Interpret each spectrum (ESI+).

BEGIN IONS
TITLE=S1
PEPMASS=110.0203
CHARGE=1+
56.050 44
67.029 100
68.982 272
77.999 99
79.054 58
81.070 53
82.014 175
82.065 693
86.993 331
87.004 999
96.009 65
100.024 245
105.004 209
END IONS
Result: Probably not a sample metabolite as such: magnesium adduct ion, MgC2H4N3O+. A better scan would help confirm this. Confidence 0.90. Retention time: 0.6 min.

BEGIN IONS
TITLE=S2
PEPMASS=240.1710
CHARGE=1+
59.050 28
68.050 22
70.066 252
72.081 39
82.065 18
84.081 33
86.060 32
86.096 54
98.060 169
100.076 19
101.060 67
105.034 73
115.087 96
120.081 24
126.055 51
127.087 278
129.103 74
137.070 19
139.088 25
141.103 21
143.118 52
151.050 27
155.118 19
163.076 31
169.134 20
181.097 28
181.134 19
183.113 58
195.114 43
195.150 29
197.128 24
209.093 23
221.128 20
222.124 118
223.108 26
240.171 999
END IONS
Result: Tentative composition C12H22N3O2+. Confidence 0.69. Retention time: 0.6 min.
Fragment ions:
- m/z 59.050 C3H7O+
- m/z 68.050 C4H6N+
- m/z 70.066 C4H8N+
- m/z 72.081 C4H10N+
- m/z 82.065 C5H8N+
- m/z 84.081 C5H10N+
- m/z 86.060 C4H8NO+
- m/z 86.096 C5H12N+
- m/z 98.060 C5H8NO+
- m/z 100.076 C5H10NO+
- m/z 101.060 C5H9O2+
- m/z 105.034 C7H5O+
- m/z 115.087 C5H11N2O+
- m/z 120.081 C8H10N+
- m/z 126.055 C6H8NO2+
- m/z 127.087 C6H11N2O+
- m/z 129.103 C6H13N2O+
- m/z 137.070 C7H9N2O+
- m/z 139.088 C7H11N2O+
- m/z 141.103 C7H13N2O+
- m/z 143.118 C7H15N2O+
- m/z 155.118 C8H15N2O+
- m/z 169.134 C9H17N2O+
- m/z 181.097 C9H13N2O2+
- m/z 181.134 C10H17N2O+
- m/z 183.113 C9H15N2O2+
- m/z 195.114 C10H15N2O2+
- m/z 195.150 C11H19N2O+
- m/z 197.128 C10H17N2O2+
- m/z 240.171 C12H22N3O2+ (precursor)

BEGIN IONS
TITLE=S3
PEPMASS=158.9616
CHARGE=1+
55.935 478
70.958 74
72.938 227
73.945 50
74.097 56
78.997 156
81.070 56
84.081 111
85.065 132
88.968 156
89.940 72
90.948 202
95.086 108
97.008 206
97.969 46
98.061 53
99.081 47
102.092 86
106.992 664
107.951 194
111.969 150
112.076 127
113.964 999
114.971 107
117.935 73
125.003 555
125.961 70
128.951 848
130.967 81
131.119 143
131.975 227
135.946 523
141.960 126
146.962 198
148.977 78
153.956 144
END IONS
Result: Reads as inorganic or metal-containing ion. Confidence 0.80. Retention time: 0.9 min.

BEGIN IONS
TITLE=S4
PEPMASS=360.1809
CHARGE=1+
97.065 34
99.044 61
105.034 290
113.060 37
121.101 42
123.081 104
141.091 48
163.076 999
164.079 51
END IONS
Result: Tentatively Di(propylene glycol) dibenzoate, CC(COCC(C)OC(=O)c1ccccc1)OC(=O)c1ccccc1 (C20H22O5, [M+NH4]+). Confidence 0.60. Retention time: 3.9 min.
Ranked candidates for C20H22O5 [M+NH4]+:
- Di(propylene glycol) dibenzoate, CC(COCC(C)OC(=O)c1ccccc1)OC(=O)c1ccccc1: 60%
- 2-(2-benzoyloxypropoxy)propyl benzoate, CC(COC(=O)c1ccccc1)OCC(C)OC(=O)c1ccccc1: 14%
- 2-(1-benzoyloxypropan-2-yloxy)propyl benzoate, CC(COC(=O)c1ccccc1)OC(C)COC(=O)c1ccccc1: 6%
- 3-(3-benzoyloxypropoxy)propyl benzoate, O=C(OCCCOCCCOC(=O)c1ccccc1)c1ccccc1: 4%
- none of these: 16%
Fragment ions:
- m/z 99.044 C5H7O2+
- m/z 105.034 C7H5O+
- m/z 121.101 C9H13+
- m/z 123.081 C8H11O+
- m/z 141.091 C8H13O2+
- m/z 163.076 C10H11O2+

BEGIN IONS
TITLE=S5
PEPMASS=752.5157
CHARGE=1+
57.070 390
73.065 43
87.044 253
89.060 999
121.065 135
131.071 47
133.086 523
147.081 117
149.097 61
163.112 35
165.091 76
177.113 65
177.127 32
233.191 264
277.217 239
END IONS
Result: Likely CC(C)(C)CC(C)(C)c1ccc(OCCOCCOCCOCCOCCOCCOCCOCCOCCOCCOCCOCCO)cc1 (C38H70O13, [M+NH4]+). Confidence 0.75. Retention time: 5.9 min.
Ranked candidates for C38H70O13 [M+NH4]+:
- CC(C)(C)CC(C)(C)c1ccc(OCCOCCOCCOCCOCCOCCOCCOCCOCCOCCOCCOCCO)cc1: 75%
- CCCCCCCCc1ccc(OCCOCCOCCOCCOCCOCCOCCOCCOCCOCCOCCOCCO)cc1: 4%
- none of these: 21%
Fragment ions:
- m/z 57.070 C4H9+
- m/z 73.065 C4H9O+
- m/z 87.044 C4H7O2+
- m/z 89.060 C4H9O2+
- m/z 121.065 C8H9O+
- m/z 131.071 C6H11O3+
- m/z 133.086 C6H13O3+
- m/z 147.081 C10H11O+
- m/z 149.097 C10H13O+
- m/z 165.091 C10H13O2+
- m/z 177.113 C8H17O4+
- m/z 233.191 C16H25O+
- m/z 277.217 C18H29O2+

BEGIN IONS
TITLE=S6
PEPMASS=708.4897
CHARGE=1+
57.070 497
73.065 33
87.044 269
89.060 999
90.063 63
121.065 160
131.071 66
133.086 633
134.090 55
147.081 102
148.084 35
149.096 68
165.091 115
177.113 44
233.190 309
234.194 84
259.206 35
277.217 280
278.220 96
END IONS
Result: Likely Octoxynol-11, CC(C)(C)CC(C)(C)c1ccc(OCCOCCOCCOCCOCCOCCOCCOCCOCCOCCOCCO)cc1 (C36H66O12, [M+NH4]+). Confidence 0.76. Retention time: 5.9 min.
Ranked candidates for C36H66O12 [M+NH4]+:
- Octoxynol-11, CC(C)(C)CC(C)(C)c1ccc(OCCOCCOCCOCCOCCOCCOCCOCCOCCOCCOCCO)cc1: 76%
- CCCCCCCCc1ccc(OCCOCCOCCOCCOCCOCCOCCOCCOCCOCCOCCO)cc1: 3%
- none of these: 21%
Fragment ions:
- m/z 57.070 C4H9+
- m/z 87.044 C4H7O2+
- m/z 89.060 C4H9O2+
- m/z 121.065 C8H9O+
- m/z 131.071 C6H11O3+
- m/z 133.086 C6H13O3+
- m/z 147.081 C10H11O+
- m/z 149.096 C10H13O+
- m/z 165.091 C10H13O2+
- m/z 177.113 C8H17O4+
- m/z 233.190 C16H25O+
- m/z 277.217 C18H29O2+

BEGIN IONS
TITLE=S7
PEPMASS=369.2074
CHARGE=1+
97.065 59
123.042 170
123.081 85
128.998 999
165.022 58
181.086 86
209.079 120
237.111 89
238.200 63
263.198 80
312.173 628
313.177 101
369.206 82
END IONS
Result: Fragments with one fitting formula: 123.081 C8H11O+, 97.065 C6H9O+. Formula: undetermined. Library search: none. Retention time: 6.4 min.

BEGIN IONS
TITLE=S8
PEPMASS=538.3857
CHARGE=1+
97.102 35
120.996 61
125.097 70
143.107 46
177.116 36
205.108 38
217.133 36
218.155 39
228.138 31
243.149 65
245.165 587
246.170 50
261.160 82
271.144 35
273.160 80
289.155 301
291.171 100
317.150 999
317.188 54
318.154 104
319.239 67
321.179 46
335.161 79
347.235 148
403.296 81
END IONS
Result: Fragments with one fitting formula: 125.097 C8H13O+. Tentative formulas, best first: C29H52N3O6+, score 0.14. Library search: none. Retention time: 7.0 min.

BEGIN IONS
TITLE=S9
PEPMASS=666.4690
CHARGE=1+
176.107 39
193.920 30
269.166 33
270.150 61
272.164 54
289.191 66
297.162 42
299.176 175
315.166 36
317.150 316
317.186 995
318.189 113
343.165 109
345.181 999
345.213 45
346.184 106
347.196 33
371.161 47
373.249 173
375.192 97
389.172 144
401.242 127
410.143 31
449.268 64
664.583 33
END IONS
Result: Tentative composition C36H64N3O8+. Confidence 0.63. Retention time: 7.5 min.
Fragment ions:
- m/z 270.150 C17H20NO2+
- m/z 272.164 C17H22NO2+
- m/z 289.191 C17H25N2O2+
- m/z 299.176 C18H23N2O2+
- m/z 317.150 C17H21N2O4+
- m/z 317.186 C18H25N2O3+
- m/z 343.165 C19H23N2O4+
- m/z 345.181 C19H25N2O4+
- m/z 373.249 C22H33N2O3+
- m/z 401.242 C20H35NO7+•

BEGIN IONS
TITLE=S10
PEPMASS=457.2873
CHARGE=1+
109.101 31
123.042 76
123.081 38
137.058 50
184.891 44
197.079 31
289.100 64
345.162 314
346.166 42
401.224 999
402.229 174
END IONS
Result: Tentative composition C28H42O3P+. Confidence 0.71. Retention time: 7.7 min.
Ranked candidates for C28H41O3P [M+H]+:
- CC(C)(C)c1cc(C(C)(C)C)c2op(O)oc3c(C(C)(C)C)cc(C(C)(C)C)cc3c2c1: 27%
- none of these: 73%
Fragment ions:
- m/z 289.100 C16H18O3P+
- m/z 345.162 C20H26O3P+
- m/z 401.224 C24H34O3P+

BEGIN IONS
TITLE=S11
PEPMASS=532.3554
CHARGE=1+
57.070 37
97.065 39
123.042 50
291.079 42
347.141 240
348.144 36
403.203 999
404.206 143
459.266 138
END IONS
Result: Tentative composition C31H51NO4P+. Another ion of the same compound would help confirm this. Confidence 0.85. Retention time: 7.9 min.
Fragment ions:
- m/z 291.079 C15H16O4P+
- m/z 347.141 C19H24O4P+
- m/z 403.203 C23H32O4P+
- m/z 459.266 C27H40O4P+

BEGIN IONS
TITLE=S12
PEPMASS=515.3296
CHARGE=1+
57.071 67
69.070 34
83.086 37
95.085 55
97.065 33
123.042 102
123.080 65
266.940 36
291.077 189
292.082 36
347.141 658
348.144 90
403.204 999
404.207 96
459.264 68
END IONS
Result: Ion C31H48O4P+, likely [M+H]+ of C31H47O4P; structure open. Confidence 0.86. Retention time: 7.9 min.
Ranked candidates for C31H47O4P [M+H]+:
- CC(=O)CP(=O)(Oc1ccc(C(C)(C)C)cc1C(C)(C)C)Oc1ccc(C(C)(C)C)cc1C(C)(C)C (in silico): 6%
- CC(C)(C)c1cc2c(c(C(C)(C)C)c1)OP(=O)(O)Oc1c(cc(C(C)(C)C)cc1C(C)(C)C)CCC2: 6%
- none of these: 88%
Fragment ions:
- m/z 57.071 C4H9+
- m/z 95.085 C7H11+
- m/z 123.080 C8H11O+
- m/z 347.141 C19H24O4P+
- m/z 403.204 C23H32O4P+

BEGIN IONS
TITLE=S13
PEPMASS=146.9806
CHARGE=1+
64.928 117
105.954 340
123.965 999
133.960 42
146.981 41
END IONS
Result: Probably not a sample metabolite as such: magnesium adduct ion, MgC2H4N2O2Cl+. Confidence 0.69. Retention time: 8.7 min.

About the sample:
Sample origin: Homo sapiens
Mass spectrometer: Q Exactive
Study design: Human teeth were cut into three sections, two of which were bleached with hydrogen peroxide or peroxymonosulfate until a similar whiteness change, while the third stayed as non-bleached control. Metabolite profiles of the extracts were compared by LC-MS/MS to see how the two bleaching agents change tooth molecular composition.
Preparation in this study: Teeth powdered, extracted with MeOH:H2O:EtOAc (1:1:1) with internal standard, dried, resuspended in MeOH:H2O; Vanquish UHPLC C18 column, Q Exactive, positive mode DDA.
Treatment: no bleaching (control)
Material: tooth crown (enamel and dentin)
Method: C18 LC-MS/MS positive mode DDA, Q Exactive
Project: phase 3 300 human teeth samples
Accession: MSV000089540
